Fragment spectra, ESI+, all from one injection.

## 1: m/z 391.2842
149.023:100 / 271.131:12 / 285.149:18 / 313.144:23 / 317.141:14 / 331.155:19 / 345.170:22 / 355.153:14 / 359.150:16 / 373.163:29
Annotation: Best ion formula, uncertain: C24H39O4+. RT = 386 s

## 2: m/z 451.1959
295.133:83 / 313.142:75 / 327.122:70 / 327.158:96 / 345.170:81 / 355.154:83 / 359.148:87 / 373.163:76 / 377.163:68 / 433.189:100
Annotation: Best ion formula, uncertain: C23H31O9+. RT = 373 s

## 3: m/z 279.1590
81.033:38 [C5H5O+] / 101.005:30 / 125.877:27 / 129.054:80 [C6H9O3+] / 133.064:63 [C9H9O+] / 149.023:83 [C8H5O3+] / 219.137:60 [C14H19O2+] / 251.104:42 / 272.079:29 / 279.158:100 [precursor]
Annotation: C16H23O4+; most likely C16H22O4 as [M+H]+. No structure assigned. (p = 0.75). RT = 494 s

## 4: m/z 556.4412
57.070:10 [C4H9+] / 71.085:13 [C5H11+] / 85.101:15 [C6H13+] / 87.044:11 [C4H7O2+] / 89.059:100 [C4H9O2+] / 102.040:6 / 107.070:12 [C4H11O3+] / 133.085:90 [C6H13O3+] / 177.112:34 [C8H17O4+] / 404.823:6
Annotation: Tentatively Octaethylene glycol monododecyl ether, CCCCCCCCCCCCOCCOCCOCCOCCOCCOCCOCCOCCO or a related isomer (C28H58O9, [M+NH4]+). (p = 0.69). RT = 613 s.
Candidates for C28H58O9 [M+NH4]+, with the chance of each: Octaethylene glycol monododecyl ether, CCCCCCCCCCCCOCCOCCOCCOCCOCCOCCOCCOCCO: 0.69; something else: 0.31

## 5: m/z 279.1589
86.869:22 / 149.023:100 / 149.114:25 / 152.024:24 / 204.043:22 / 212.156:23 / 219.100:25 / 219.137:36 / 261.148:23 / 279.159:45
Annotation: C16H23O4+; most likely C16H22O4 as [M+H]+. No structure assigned. RT = 506 s

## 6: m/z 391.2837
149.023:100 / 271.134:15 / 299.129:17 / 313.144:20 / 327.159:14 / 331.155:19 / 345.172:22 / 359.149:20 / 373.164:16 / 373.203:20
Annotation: C24H39O4+; most likely C24H38O4 as [M+H]+. No structure assigned. RT = 426 s

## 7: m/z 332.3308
119.085:75 [C9H11+] / 212.237:30 [C14H30N+] / 332.331:100 [precursor]
Annotation: Likely dodecyl-[(4-ethylphenyl)methyl]-dimethylazanium, CCCCCCCCCCCC[N+](C)(C)Cc1ccc(CC)cc1 or a close isomer (C23H42N, [M]+). (p = 0.71). RT = 547 s.
Candidates for C23H42N [M]+, with the chance of each: dodecyl-[(4-ethylphenyl)methyl]-dimethylazanium, CCCCCCCCCCCC[N+](C)(C)Cc1ccc(CC)cc1: 0.71; something else: 0.29

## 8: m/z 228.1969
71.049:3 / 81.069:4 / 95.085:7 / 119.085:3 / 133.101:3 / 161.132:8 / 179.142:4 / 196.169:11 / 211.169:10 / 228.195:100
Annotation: Losses from the precursor: NH3 to 211.169. Fragments with one fitting formula: 95.085 C7H11+, 81.069 C6H9+, 71.049 C4H7O+. Formula: undetermined. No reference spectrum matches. RT = 457 s

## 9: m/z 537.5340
281.294:24 [C18H37N2+] / 282.278:100 [C18H36NO+] / 299.305:31 [C18H39N2O+]
Annotation: Likely N-[2-(hexadecanoylamino)ethyl]hexadecanamide, CCCCCCCCCCCCCCCC(=O)NCCNC(=O)CCCCCCCCCCCCCCC or a close isomer (C34H68N2O2, [M+H]+). (p = 0.73). RT = 672 s.
Candidates for C34H68N2O2 [M+H]+, with the chance of each: N-[2-(hexadecanoylamino)ethyl]hexadecanamide, CCCCCCCCCCCCCCCC(=O)NCCNC(=O)CCCCCCCCCCCCCCC: 0.73; 2-hexyl-N-[2-(2-hexyldecanoylamino)ethyl]decanamide, CCCCCCCCC(CCCCCC)C(=O)NCCNC(=O)C(CCCCCC)CCCCCCCC: 0.04; something else: 0.23

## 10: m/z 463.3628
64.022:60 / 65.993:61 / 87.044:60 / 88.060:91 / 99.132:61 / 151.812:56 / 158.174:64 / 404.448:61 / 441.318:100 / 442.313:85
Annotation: Best ion formula, uncertain: C25H51O7+. A better scan would help confirm this. RT = 641 s

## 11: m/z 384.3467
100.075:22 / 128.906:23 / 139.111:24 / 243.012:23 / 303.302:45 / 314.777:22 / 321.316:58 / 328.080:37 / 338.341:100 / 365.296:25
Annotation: Ion formula C23H46NO3+; adduct and structure open. RT = 666 s

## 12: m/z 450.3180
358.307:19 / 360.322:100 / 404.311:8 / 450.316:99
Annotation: Tentative formulas, best first: C24H45NNaO5+ (score 0.19, explains 81%). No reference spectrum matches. RT = 673 s

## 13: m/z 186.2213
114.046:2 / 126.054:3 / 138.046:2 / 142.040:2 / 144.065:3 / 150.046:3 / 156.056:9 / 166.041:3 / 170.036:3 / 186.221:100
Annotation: Ion formula C12H28N+; adduct and structure open. A better scan would help confirm this. RT = 489 s

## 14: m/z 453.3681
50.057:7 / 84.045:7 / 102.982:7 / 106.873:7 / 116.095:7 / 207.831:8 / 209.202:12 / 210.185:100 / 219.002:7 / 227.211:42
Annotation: Tentative formulas, best first: C26H49N2O4+ (score 0.56, explains 41%). The first would be C26H48N2O4 as [M+H]+. Under C26H49N2O4+: peaks explained: 227.211 C13H27N2O+, 210.185 C13H24NO+, 84.045 C4H6NO+. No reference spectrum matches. RT = 548 s

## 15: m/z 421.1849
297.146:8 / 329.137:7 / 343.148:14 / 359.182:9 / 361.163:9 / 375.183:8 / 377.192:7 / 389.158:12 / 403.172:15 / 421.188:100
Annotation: Losses from the precursor: H2O to 403.172, CH4O to 389.158, C2H4O2 to 361.163. Formula: undetermined. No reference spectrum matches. RT = 386 s

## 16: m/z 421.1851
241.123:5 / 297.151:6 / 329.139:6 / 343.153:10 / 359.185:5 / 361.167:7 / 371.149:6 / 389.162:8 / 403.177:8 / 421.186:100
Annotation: Ion formula C22H29O8+; adduct and structure open. A better scan would help confirm this. RT = 398 s

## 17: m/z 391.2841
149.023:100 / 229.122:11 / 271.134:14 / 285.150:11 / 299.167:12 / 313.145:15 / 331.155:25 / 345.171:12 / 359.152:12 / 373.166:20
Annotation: Best ion formula, uncertain: C24H39O4+. RT = 412 s

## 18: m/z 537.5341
281.294:25 [C18H37N2+] / 282.278:100 [C18H36NO+] / 299.305:31 [C18H39N2O+]
Annotation: Likely N-[2-(hexadecanoylamino)ethyl]hexadecanamide, CCCCCCCCCCCCCCCC(=O)NCCNC(=O)CCCCCCCCCCCCCCC or a close isomer (C34H68N2O2, [M+H]+). (p = 0.73). RT = 674 s.
Candidates for C34H68N2O2 [M+H]+, with the chance of each: N-[2-(hexadecanoylamino)ethyl]hexadecanamide, CCCCCCCCCCCCCCCC(=O)NCCNC(=O)CCCCCCCCCCCCCCC: 0.73; 2-hexyl-N-[2-(2-hexyldecanoylamino)ethyl]decanamide, CCCCCCCCC(CCCCCC)C(=O)NCCNC(=O)C(CCCCCC)CCCCCCCC: 0.04; something else: 0.23

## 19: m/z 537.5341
281.294:20 [C18H37N2+] / 282.278:100 [C18H36NO+] / 299.305:21 [C18H39N2O+]
Annotation: Likely N-[2-(hexadecanoylamino)ethyl]hexadecanamide, CCCCCCCCCCCCCCCC(=O)NCCNC(=O)CCCCCCCCCCCCCCC or a close isomer (C34H68N2O2, [M+H]+). Likely class: Fatty Acyls. (p = 0.73). RT = 662 s.
Candidates for C34H68N2O2 [M+H]+, with the chance of each: N-[2-(hexadecanoylamino)ethyl]hexadecanamide, CCCCCCCCCCCCCCCC(=O)NCCNC(=O)CCCCCCCCCCCCCCC: 0.73; 2-hexyl-N-[2-(2-hexyldecanoylamino)ethyl]decanamide, CCCCCCCCC(CCCCCC)C(=O)NCCNC(=O)C(CCCCCC)CCCCCCCC: 0.04; something else: 0.23

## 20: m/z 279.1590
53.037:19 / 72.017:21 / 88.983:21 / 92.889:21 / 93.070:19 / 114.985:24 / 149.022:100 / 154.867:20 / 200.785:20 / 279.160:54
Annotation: Best ion formula, uncertain: C16H23O4+. RT = 508 s

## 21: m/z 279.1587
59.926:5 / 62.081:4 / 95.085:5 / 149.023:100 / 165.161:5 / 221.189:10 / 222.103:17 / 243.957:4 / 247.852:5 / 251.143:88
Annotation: Ion formula C16H23O4+; adduct and structure open. A better scan would help confirm this. RT = 589 s

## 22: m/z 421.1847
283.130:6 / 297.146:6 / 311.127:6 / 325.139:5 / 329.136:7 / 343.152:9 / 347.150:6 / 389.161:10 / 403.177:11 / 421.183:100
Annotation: Best ion formula, uncertain: C22H29O8+. RT = 411 s

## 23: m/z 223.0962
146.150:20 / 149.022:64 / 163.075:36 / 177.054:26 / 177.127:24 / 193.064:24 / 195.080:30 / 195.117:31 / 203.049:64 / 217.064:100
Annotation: Ion formula C12H15O4+; adduct and structure open. RT = 476 s

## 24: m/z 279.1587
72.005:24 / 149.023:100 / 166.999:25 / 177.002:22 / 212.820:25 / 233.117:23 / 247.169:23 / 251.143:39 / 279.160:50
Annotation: Ion formula C16H23O4+; adduct and structure open. RT = 483 s

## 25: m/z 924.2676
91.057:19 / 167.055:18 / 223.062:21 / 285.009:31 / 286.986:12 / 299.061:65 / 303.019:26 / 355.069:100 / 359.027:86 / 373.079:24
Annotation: Likely siloxane background ion. (p = 0.95). RT = 660 s

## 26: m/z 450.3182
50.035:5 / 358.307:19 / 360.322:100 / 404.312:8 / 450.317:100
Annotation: Tentative formulas, best first: C24H45NNaO5+ (score 0.16, explains 91%). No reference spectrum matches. RT = 685 s

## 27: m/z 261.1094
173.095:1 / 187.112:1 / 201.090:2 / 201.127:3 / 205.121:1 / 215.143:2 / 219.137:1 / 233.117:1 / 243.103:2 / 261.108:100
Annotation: Best ion formula, uncertain: C13H18NaO4+. This spectrum alone may not be enough to confirm it. RT = 394 s

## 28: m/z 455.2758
141.127:5 [C9H17O+] / 157.163:1 / 171.004:2 / 181.119:1 [C9H18NaO2+] / 189.015:1 [C8H6NaO4+] / 315.156:16 [C17H24NaO4+] / 329.136:5 / 329.173:1 [C20H25O4+] / 395.320:1 / 455.275:100 [precursor]
Annotation: C26H40NaO5+; most likely C26H40O5 as [M+Na]+. No structure assigned. (p = 0.83). RT = 669 s

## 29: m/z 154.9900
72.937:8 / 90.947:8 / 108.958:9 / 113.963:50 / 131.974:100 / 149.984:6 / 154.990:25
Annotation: Likely inorganic or metal-containing ion. (p = 0.80). RT = 587 s

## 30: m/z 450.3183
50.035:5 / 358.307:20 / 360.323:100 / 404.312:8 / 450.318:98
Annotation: Tentative formulas, best first: C24H45NNaO5+ (score 0.18, explains 84%). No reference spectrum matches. RT = 683 s

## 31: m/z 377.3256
57.069:17 [C4H9+] / 71.085:37 [C5H11+] / 85.101:33 [C6H13+] / 89.059:100 / 107.070:14 [C4H11O3+] / 133.085:70 / 151.096:14 [C6H15O4+] / 177.112:12 / 195.122:49 [C8H19O5+]
Annotation: Tentatively 2-[2-[2-(2-tridecoxyethoxy)ethoxy]ethoxy]ethanol, CCCCCCCCCCCCCOCCOCCOCCOCCO or a related isomer (C21H44O5, [M+H]+). (p = 0.58). RT = 617 s.
Candidates for C21H44O5 [M+H]+, with the chance of each: 2-[2-[2-(2-tridecoxyethoxy)ethoxy]ethoxy]ethanol, CCCCCCCCCCCCCOCCOCCOCCOCCO: 0.58; something else: 0.42

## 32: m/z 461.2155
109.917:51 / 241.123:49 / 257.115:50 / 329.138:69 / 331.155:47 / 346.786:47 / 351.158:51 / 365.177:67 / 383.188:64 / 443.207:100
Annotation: Ion formula C25H33O8+; adduct and structure open. A better scan would help confirm this. RT = 430 s

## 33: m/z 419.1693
327.121:5 [C19H19O5+] / 341.138:5 [C20H21O5+] / 341.175:6 / 355.153:5 [C21H23O5+] / 357.167:5 [C21H25O5+] / 359.150:5 / 373.163:5 [C21H25O6+] / 373.201:5 / 401.156:8 [C22H25O7+] / 419.166:100 [precursor]
Annotation: Best ion formula, uncertain: C22H27O8+. A better scan would help confirm this. (p = 0.87). RT = 370 s

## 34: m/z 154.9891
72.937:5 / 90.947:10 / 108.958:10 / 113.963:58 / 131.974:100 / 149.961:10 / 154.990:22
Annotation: Likely inorganic or metal-containing ion. (p = 0.80). RT = 566 s

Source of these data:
Source given for the study: environmental samples
Acquired on: Q Exactive
Study design: Deep (>500 m) Pacific Ocean seawater samples from several sites were analysed for refractory dissolved organic matter by untargeted mass spectrometry. The design is descriptive across sampling sites, with blanks and standards as controls.
Setting: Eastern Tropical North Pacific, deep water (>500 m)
Material: deep seawater dissolved organic matter
Title: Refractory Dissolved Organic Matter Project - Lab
Tags: dissolved organic matter
Repository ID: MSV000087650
